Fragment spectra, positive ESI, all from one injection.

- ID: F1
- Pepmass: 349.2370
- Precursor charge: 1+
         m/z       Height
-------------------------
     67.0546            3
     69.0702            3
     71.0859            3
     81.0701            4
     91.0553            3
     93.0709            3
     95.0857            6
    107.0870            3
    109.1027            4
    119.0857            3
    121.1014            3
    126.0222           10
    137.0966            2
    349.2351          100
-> Ion formula C21H33O4+; adduct and structure open. Elutes at 321 s.
Annotated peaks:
  67.0546 = C5H7+
  69.0702 = C5H9+
  71.0859 = C5H11+
  81.0701 = C6H9+
  91.0553 = C7H7+
  93.0709 = C7H9+
  95.0857 = C7H11+
  119.0857 = C9H11+
  121.1014 = C9H13+
  137.0966 = C9H13O+
  349.2351 = precursor

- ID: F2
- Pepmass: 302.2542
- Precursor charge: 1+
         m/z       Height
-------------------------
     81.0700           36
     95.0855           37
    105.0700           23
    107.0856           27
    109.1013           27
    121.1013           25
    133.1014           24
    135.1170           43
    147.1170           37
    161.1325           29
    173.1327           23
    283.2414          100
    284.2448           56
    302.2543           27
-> Ion formula C21H33O+; adduct and structure open. Class: Steroids and steroid derivatives. What was isolated is the M+1 isotope of that ion. Elutes at 325 s.

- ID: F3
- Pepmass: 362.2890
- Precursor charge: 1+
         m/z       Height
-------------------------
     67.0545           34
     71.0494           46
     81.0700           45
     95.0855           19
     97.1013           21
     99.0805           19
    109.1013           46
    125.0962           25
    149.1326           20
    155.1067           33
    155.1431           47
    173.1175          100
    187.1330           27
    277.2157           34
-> A weak lead: FA 19:1;O3, C19H36O5, [M+NH4]+. Elutes at 270 s.
Annotated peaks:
  67.0545 = C5H7+
  71.0494 = C4H7O+
  81.0700 = C6H9+
  95.0855 = C7H11+
  97.1013 = C7H13+
  99.0805 = C6H11O+
  109.1013 = C8H13+
  125.0962 = C8H13O+
  149.1326 = C11H17+
  155.1067 = C9H15O2+
  155.1431 = C10H19O+
  173.1175 = C9H17O3+
  187.1330 = C10H19O3+
  277.2157 = C18H29O2+ (CH11NO3 lost)

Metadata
Source: Mus musculus
Mass spectrometer: Q-Exactive
Preparation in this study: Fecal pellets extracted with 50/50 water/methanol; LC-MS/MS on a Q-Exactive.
Setting: In chamber
Latitude and longitude as deposited: 32.84 N, 117.26 W
Medium: high-fat diet
Cage: 2
Treatment: intermittent hypoxia (IHH)
Dose: 8 weeks
Extract: 50/50 water/methanol
Genotype: LDLR knockout
Material: feces
Time: collection 4
Data set: Mouse Fecal Metabolites
MassIVE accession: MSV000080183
